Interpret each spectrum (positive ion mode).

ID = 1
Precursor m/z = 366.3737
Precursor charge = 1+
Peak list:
(81.071, 2)
(83.086, 5) = C6H11+
(95.086, 3)
(97.102, 3)
(109.102, 2)
(197.060, 2)
(284.295, 100) = C18H38NO+ (loss of C6H10)
(285.068, 2)
(285.298, 15)
(366.373, 73) = precursor
END
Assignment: [M+H]+ of C24H47NO; a weak lead is N-cyclohexyloctadecanamide, CCCCCCCCCCCCCCCCCC(=O)NC1CCCCC1 or something close to it. tR 7.7 min.
Chance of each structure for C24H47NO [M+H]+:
  N-cyclohexyloctadecanamide, CCCCCCCCCCCCCCCCCC(=O)NC1CCCCC1 (0.64)
  none of these (0.36)

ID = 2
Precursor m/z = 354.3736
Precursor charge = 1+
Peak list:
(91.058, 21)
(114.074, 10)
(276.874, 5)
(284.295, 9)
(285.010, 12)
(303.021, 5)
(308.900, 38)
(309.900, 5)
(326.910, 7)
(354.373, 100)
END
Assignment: No confident formula. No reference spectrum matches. tR 7.7 min.

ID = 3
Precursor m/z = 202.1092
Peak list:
(111.969, 25)
(120.056, 13) = C6H6N3+ (loss of C4H6N2)
(129.979, 31)
(134.071, 18) = C7H8N3+ (loss of C3H4N2)
(152.995, 26)
(160.087, 17) = C9H10N3+ (loss of CH2N2)
(161.082, 65) = C8H9N4+ (loss of C2H3N)
(162.090, 24) = C8H10N4+•
(175.098, 26) = C9H11N4+ (loss of HCN)
(202.109, 100) = precursor
END
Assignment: Ion formula probably C10H12N5+. This spectrum alone may not be enough to confirm it. tR 7.7 min.

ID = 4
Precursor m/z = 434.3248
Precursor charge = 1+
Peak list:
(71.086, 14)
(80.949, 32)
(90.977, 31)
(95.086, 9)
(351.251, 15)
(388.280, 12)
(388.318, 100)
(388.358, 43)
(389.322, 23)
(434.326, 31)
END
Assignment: Low-mass fragments fit 95.086 C7H11+, 71.086 C5H11+. No confident formula. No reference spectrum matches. tR 7.7 min.

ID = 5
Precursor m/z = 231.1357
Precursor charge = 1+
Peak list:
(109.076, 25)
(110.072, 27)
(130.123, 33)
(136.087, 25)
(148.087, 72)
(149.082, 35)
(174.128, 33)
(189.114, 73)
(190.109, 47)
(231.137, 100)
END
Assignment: Tentative formulas, best first: C11H15N6+ 0.51. Assuming C11H15N6+: peaks explained: 190.109 C9H12N5+, 189.114 C10H13N4+, 149.082 C7H9N4+, 148.087 C8H10N3+, 136.087 C7H10N3+, 110.072 C5H8N3+, 109.076 C6H9N2+. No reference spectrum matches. tR 7.8 min.

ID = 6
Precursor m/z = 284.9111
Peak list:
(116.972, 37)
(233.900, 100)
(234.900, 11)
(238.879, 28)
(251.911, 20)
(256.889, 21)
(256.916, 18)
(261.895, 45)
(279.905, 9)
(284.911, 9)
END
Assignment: Reads as inorganic or metal-containing ion. tR 7.8 min.

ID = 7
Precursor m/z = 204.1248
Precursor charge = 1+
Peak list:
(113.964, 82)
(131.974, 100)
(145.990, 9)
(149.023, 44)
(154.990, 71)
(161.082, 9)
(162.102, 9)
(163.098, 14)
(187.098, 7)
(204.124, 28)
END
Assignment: Ion formula probably C10H14N5+. This spectrum alone may not be enough to confirm it. Much of the strong signal is not assigned to this ion. tR 7.9 min.

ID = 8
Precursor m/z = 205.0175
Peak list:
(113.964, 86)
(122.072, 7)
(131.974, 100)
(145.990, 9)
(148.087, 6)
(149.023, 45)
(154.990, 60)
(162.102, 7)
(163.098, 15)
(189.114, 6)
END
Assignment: Probably not a sample metabolite as such: iron adduct ion, FeC7H9N4+. tR 7.9 min.

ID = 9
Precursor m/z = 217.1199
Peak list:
(80.949, 53)
(134.071, 39) = C7H8N3+ (loss of C3H5N3)
(151.941, 95)
(153.937, 81)
(169.952, 33)
(174.957, 42)
(175.098, 100) = C9H11N4+ (loss of CH2N2)
(176.093, 37) = C8H10N5+ (loss of C2H3N)
(176.953, 33)
(217.120, 63) = precursor
END
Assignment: Ion formula probably C10H13N6+. This spectrum alone may not be enough to confirm it. tR 7.9 min.

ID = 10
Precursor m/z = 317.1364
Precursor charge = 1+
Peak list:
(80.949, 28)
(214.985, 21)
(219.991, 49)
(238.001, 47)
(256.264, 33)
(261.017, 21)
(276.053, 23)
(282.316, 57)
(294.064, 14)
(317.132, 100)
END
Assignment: No confident formula. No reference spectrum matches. tR 7.9 min.

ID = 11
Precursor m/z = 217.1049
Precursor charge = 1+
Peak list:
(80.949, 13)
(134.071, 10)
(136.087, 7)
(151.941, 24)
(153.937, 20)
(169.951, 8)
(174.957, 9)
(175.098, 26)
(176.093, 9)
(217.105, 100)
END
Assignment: Low-mass fragments fit 136.087 C7H10N3+, 134.071 C7H8N3+. No confident formula. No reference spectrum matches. tR 7.9 min.

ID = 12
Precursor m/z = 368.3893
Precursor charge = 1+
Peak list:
(71.086, 2)
(83.086, 3)
(85.102, 3)
(88.076, 2)
(197.060, 4)
(202.990, 3)
(284.295, 100) = C18H38NO+ (loss of C6H12)
(285.068, 4)
(285.298, 16)
(368.389, 85) = precursor
END
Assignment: C24H50NO+; most likely C24H49NO as [M+H]+. No structure assigned. tR 7.9 min.
Chance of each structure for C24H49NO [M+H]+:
  N-hexyloctadecanamide, CCCCCCCCCCCCCCCCCC(=O)NCCCCCC (0.10)
  none of these (0.90)

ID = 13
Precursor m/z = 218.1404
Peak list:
(80.949, 27)
(110.072, 35) = C5H8N3+ (loss of C6H8N2)
(136.087, 39) = C7H10N3+ (loss of C4H6N2)
(137.082, 23) = C6H9N4+ (loss of C5H7N)
(153.937, 53)
(175.098, 62) = C9H11N4+ (loss of C2H5N)
(176.093, 36) = C8H10N5+ (loss of C3H6)
(176.118, 23)
(177.114, 42)
(218.140, 100) = precursor
END
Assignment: Ion formula probably C11H16N5+. tR 7.9 min.

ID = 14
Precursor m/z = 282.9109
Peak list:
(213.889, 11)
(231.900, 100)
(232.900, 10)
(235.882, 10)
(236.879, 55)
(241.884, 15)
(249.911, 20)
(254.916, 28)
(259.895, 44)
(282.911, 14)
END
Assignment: Reads as inorganic or metal-containing ion. tR 7.9 min.

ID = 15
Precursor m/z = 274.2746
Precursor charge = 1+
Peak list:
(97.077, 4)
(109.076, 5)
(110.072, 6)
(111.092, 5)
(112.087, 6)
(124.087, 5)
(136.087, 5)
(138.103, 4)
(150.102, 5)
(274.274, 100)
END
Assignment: Ion formula probably C16H36NO2+. tR 7.9 min.

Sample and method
Organism: Mus musculus
Instrument: Q Exactive Plus
Study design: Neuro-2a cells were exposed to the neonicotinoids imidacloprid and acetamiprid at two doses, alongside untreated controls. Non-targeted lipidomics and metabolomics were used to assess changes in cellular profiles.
Strain: Neuro-2a
Material: cells
Treatment: acetamiprid
Study: Integrated non-targeted lipidomics and metabolomics analyses for fluctuations of neonicotinoids imidacloprid and acetamiprid on Neuro-2a cells
